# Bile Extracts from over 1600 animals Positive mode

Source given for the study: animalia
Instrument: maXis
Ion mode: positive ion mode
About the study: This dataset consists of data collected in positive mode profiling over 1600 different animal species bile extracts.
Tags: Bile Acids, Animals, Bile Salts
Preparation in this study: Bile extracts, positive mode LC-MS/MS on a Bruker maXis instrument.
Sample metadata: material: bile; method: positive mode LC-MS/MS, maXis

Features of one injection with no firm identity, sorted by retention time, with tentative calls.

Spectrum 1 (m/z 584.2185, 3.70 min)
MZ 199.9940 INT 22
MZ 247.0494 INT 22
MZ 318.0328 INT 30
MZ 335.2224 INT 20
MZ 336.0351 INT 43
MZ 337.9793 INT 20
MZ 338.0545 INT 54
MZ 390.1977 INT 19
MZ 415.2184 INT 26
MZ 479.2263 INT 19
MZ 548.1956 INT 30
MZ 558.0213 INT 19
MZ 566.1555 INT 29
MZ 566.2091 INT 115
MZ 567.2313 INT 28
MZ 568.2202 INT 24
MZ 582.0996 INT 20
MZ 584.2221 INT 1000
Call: Losses from the precursor: H2O to 566.2091, 2 H2O to 548.1956.

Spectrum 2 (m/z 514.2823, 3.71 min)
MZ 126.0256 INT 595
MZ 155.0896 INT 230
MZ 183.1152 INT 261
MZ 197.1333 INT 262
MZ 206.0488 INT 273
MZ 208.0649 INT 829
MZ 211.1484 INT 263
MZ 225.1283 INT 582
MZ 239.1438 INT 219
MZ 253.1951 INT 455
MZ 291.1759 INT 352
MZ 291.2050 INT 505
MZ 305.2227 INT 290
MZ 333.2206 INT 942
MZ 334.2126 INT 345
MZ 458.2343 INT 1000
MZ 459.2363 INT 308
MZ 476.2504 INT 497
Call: Best ion formula, uncertain: C26H44NO7S+. Likely class: Steroids and steroid derivatives. (p = 0.56).
Chance of each structure for C26H43NO7S [M+H]+: 7-oxo-taurodeoxycholate, CC(CCC(=O)NCCS(=O)(=O)O)C1CCC2C3C(=O)CC4CC(O)CCC4(C)C3CC(O)C12C: 22%; not listed: 78%

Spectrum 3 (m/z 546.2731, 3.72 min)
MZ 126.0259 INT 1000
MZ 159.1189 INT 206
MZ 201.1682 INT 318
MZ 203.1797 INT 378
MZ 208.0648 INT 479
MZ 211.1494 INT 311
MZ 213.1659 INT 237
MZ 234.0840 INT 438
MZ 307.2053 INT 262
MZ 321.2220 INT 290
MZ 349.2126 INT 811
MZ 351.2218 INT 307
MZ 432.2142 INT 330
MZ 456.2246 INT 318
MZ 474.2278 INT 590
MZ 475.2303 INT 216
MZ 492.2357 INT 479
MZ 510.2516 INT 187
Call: Peaks explained: 492.2357 C26H38NO6S+, 474.2278 C26H36NO5S+, 349.2126 C24H29O2+, 208.0648 C7H14NO4S+, 203.1797 C15H23+, 201.1682 C12H25S+. Likely formula C26H43NO9S ([M+H]+, ion C26H44NO9S+). Likely class: Steroids and steroid derivatives. (p = 0.82)

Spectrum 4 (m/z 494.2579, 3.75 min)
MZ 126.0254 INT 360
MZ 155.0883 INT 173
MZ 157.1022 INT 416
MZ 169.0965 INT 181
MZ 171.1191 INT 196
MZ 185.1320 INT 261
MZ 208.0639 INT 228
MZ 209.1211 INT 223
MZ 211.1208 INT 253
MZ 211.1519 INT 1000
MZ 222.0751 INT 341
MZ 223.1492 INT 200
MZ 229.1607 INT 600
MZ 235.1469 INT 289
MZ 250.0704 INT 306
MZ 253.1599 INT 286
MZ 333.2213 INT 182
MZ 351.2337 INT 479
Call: Best ion formula, uncertain: C26H40NO6S+. This scan alone may not settle the call. (p = 0.76)

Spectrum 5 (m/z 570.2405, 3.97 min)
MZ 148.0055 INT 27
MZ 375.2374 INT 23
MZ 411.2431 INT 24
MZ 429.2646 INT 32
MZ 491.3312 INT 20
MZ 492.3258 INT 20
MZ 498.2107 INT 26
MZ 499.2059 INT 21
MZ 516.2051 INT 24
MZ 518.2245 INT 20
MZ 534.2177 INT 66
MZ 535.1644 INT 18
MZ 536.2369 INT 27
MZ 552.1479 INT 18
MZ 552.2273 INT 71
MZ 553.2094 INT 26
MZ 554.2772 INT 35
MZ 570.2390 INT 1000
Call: Losses from the precursor: NH3 to 553.2094, H2O to 552.2273, 2 H2O to 534.2177, 3 H2O to 516.2051.

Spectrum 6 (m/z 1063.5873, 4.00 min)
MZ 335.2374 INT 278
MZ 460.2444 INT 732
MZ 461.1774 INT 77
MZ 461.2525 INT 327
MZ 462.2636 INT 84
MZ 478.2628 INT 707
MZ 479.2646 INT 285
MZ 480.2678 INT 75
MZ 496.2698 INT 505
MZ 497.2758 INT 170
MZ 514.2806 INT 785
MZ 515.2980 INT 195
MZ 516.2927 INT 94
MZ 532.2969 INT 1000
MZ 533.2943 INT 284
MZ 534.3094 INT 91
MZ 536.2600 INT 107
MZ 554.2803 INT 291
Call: The ion is C52H91N2O16S2+. Likely class: Steroids and steroid derivatives. (p = 0.94)

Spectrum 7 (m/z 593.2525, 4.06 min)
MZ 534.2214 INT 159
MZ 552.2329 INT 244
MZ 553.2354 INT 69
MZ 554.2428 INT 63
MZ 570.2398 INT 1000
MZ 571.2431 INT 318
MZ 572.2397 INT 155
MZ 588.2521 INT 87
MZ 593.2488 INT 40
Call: Best ion formula, uncertain: C29H46KO8S+. Another ion of the same compound would help confirm this. Some main peaks are unassigned, so the spectrum may be mixed.

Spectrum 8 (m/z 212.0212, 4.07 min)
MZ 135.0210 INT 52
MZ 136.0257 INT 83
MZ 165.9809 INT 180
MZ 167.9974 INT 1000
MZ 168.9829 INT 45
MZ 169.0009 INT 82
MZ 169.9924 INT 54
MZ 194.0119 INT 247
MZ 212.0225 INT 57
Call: The ion is C9H10NOS2+. This scan alone may not settle the call. Some main peaks are unassigned, so the spectrum may be mixed.

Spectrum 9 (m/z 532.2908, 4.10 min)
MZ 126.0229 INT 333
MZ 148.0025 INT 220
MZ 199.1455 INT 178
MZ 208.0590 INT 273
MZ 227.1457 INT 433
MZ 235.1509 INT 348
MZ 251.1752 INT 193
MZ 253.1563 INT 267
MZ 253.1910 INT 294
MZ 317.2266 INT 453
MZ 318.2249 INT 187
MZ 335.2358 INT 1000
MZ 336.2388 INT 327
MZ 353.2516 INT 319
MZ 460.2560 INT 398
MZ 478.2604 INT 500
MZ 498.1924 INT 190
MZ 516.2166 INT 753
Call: Fragments: 478.2604 C26H40NO5S+, 335.2358 C24H31O+. Best ion formula, uncertain: C26H46NO8S+. Likely class: Steroids and steroid derivatives. (p = 0.54).
Chance of each structure for C26H45NO8S [M+H]+: CC(CCC(=O)NCCS(=O)(=O)O)C1CCC2C3C(O)CC4C(O)C(O)CCC4(C)C3CC(O)C12C: 8%; CCC12CCC(O)CC1C(O)C(O)C1C3CCC(C(C)CCC(=O)NCCS(=O)(=O)O)C3C(O)CC12: 4%; not listed: 88%

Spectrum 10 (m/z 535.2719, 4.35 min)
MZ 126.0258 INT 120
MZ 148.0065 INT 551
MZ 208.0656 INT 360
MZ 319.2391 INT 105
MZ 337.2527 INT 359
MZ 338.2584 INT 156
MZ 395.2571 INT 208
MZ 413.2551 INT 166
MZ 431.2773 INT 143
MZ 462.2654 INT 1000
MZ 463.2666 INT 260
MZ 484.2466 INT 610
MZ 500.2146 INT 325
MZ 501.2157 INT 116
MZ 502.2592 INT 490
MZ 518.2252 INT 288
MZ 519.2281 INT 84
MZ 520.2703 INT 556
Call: Best ion formula, uncertain: C27H44NaO7S+. Another ion of the same compound would help confirm this.

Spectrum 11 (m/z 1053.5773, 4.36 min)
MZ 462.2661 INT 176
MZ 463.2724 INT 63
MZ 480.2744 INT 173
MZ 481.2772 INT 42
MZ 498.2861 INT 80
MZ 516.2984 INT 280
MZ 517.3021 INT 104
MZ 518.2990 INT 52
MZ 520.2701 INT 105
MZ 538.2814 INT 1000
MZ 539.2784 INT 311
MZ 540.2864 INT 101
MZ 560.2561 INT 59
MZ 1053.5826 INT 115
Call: The ion is C52H90N2NaO14S2+. Some main peaks are unassigned, so the spectrum may be mixed.

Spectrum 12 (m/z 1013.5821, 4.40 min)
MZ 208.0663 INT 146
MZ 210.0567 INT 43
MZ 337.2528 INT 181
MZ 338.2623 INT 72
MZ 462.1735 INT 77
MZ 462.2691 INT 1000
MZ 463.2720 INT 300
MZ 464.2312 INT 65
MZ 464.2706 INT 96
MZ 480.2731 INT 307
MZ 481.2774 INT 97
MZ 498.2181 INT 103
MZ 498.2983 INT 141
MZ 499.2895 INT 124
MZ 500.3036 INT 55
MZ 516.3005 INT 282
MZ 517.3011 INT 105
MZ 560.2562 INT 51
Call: Best ion formula, uncertain: C52H89N2O13S2+. Another ion of the same compound would help confirm this. (p = 0.54)

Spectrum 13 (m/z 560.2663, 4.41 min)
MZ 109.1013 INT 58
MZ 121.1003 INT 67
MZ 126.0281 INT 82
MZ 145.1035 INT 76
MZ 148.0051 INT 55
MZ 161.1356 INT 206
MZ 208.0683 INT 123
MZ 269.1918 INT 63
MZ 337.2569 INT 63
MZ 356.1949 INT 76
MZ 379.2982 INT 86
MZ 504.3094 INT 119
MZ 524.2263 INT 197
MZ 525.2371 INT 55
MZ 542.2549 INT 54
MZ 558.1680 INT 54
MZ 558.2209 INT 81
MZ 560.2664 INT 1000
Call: Losses from the precursor: H2O to 542.2549.

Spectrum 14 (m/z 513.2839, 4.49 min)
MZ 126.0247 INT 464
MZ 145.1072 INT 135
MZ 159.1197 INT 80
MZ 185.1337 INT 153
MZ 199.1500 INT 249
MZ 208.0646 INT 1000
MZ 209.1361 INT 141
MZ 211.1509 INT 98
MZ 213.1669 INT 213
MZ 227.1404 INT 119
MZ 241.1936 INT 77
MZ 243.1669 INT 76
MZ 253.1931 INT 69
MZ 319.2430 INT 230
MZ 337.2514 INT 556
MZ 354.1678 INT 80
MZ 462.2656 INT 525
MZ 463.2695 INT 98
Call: Likely formula C27H48O9S ([M+H-2H2O]+, ion C27H45O7S+). Likely class: Steroids and steroid derivatives. This scan alone may not settle the call. (p = 0.72).
Chance of each structure for C27H48O9S [M+H-2H2O]+: 5beta-scymnol sulfate, CC(CCC(O)C(CO)COS(=O)(=O)O)C1CCC2C3C(O)CC4CC(O)CCC4(C)C3CC(O)C12C: 32%; not listed: 68%

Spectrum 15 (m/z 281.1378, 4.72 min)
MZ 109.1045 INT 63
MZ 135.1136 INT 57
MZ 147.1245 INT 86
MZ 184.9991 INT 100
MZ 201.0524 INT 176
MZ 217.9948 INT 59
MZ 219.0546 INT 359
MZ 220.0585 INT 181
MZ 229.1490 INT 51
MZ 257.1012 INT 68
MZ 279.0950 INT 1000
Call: Best ion formula, uncertain: C15H21O5+. This scan alone may not settle the call. Some main peaks are unassigned, so the spectrum may be mixed.

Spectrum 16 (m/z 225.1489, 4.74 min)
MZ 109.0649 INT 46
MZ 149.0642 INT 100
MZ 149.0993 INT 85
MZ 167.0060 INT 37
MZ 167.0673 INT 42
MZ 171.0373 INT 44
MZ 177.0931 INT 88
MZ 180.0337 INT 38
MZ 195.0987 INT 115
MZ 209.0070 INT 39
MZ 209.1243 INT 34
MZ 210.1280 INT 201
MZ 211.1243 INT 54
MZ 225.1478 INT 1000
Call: Best ion formula, uncertain: C13H21O3+. This scan alone may not settle the call.

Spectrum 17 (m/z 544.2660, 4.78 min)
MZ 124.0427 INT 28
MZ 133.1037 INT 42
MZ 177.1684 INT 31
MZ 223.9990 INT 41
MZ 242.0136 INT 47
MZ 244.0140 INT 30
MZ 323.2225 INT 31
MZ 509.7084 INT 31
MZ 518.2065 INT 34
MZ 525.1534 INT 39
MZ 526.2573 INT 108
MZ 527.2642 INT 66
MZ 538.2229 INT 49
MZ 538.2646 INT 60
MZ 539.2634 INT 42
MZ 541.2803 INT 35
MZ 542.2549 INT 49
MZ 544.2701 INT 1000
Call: Losses from the precursor: H2O to 526.2573.

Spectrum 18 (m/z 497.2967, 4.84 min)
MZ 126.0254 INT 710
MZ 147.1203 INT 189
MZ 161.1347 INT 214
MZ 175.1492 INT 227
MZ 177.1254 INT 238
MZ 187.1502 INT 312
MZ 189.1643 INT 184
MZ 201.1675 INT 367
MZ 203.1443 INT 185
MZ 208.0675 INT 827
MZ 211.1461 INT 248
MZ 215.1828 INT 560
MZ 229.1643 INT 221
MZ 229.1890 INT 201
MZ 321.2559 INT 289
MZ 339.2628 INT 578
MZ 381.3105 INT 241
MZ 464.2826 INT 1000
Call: The ion is C27H45O6S+. This scan alone may not settle the call. Some main peaks are unassigned, so the spectrum may be mixed.

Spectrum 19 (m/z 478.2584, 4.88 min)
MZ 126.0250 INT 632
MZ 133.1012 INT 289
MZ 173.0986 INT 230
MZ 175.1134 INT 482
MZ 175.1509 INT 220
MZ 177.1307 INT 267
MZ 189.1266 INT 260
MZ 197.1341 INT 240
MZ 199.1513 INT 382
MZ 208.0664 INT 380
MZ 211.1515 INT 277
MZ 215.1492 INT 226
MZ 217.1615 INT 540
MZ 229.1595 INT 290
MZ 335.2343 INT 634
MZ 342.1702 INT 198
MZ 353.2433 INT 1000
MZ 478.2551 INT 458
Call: Likely formula C26H39NO5S ([M+H]+, ion C26H40NO5S+). Likely class: Steroids and steroid derivatives. (p = 0.89).
Chance of each structure: CC(CCC(=O)NCCS(=O)(=O)O)C1CCC2C3C=CC4=CC(=O)CCC4(C)C3CCC12C as [M+H]+ (in silico): 17%; CC(CCC(=O)NCCS(=O)(=O)O)C1CCC2C3C(O)CC4=CC(=O)CCC4(C)C3CCC12C as [M+H-H2O]+: 6%; not listed: 77%

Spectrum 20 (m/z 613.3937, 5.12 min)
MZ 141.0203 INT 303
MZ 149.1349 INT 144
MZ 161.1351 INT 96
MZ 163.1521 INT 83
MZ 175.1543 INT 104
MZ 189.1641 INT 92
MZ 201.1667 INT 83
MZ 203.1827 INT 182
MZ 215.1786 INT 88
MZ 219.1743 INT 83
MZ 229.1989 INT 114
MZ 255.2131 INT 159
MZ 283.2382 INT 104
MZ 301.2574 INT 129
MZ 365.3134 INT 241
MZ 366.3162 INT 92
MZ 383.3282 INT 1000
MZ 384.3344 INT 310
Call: The ion is C33H57O10+. This scan alone may not settle the call.

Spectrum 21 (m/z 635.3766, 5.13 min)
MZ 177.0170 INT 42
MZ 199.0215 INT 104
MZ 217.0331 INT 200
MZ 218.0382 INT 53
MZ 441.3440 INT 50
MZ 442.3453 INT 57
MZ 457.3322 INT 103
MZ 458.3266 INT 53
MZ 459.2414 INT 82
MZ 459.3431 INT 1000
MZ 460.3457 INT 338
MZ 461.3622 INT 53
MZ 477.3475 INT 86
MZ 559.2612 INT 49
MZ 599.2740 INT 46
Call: Likely formula C33H56O10 ([M+Na]+, ion C33H56NaO10+). Likely class: Steroids and steroid derivatives. (p = 0.87).
Chance of each structure for C33H56O10 [M+Na]+: cholestane-3,7,12,25-tetrol-3-glucuronide, CC(CCCC(C)(C)O)C1CCC2C3C(O)CC4CC(OC5OC(C(=O)O)C(O)C(O)C5O)CCC4(C)C3CC(O)C12C: 16%; CC(C)CC(CC(C)C1CCC2C3C(O)CC4CC(O)CCC4(C)C3CC(O)C12C)OC1OC(C(=O)O)C(O)C(O)C1O: 3%; not listed: 81%

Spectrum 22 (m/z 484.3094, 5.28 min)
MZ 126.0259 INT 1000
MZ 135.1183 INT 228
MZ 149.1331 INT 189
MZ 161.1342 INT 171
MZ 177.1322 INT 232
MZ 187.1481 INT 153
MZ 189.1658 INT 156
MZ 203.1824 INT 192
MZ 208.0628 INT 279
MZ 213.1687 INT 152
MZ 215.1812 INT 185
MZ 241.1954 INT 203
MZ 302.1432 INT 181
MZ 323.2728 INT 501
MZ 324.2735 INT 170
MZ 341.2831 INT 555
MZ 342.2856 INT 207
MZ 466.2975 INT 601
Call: Peaks explained: 466.2975 C26H44NO4S+, 208.0628 C7H14NO4S+. Tentatively Taurolithocholic acid, CC(CCC(=O)NCCS(=O)(=O)O)C1CCC2C3CCC4CC(O)CCC4(C)C3CCC12C (C26H45NO5S, [M+H]+). Likely class: Steroids and steroid derivatives. (p = 0.57).
Chance of each structure for C26H45NO5S [M+H]+: Taurolithocholic acid, CC(CCC(=O)NCCS(=O)(=O)O)C1CCC2C3CCC4CC(O)CCC4(C)C3CCC12C: 57%; CC(CCC(=O)NCCS(=O)(=O)O)C1CCC2C3CCC4CC(O)CCC4(C)C3CC(C)C12: 4%; not listed: 39%

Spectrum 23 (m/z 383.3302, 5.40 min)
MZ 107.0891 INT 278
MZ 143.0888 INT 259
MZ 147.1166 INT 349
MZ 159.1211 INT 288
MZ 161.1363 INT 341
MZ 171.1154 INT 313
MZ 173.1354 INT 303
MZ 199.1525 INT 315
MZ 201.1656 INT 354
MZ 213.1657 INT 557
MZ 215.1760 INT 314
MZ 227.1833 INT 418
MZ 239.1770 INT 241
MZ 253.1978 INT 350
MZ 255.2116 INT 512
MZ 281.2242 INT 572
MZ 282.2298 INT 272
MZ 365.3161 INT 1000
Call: The ion is C27H43O+. This scan alone may not settle the call. Some main peaks are unassigned, so the spectrum may be mixed.

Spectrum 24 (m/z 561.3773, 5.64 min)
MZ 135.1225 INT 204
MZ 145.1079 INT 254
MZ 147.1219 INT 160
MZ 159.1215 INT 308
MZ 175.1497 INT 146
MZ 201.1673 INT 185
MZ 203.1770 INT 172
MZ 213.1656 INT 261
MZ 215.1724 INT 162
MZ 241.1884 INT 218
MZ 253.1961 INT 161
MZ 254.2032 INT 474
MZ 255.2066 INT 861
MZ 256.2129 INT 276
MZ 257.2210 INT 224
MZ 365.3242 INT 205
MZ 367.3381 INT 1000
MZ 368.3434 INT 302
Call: Best ion formula, uncertain: C33H53O7+. This scan alone may not settle the call. Some main peaks are unassigned, so the spectrum may be mixed.

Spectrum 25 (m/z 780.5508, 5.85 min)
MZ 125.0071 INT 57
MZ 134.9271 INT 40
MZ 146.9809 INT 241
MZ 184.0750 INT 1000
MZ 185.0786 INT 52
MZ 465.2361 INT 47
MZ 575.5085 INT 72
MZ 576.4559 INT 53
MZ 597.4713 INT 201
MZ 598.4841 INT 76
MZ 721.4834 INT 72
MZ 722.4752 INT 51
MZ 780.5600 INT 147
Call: Assigned ions: 722.4752 C38H70NNaO8P+, 721.4834 C39H71NaO8P+, 465.2361 C23H39NaO6P+, 146.9809 C2H5NaO4P+. Best ion formula, uncertain: C42H80NNaO8P+. Likely class: Glycerophospholipids. (p = 0.62)
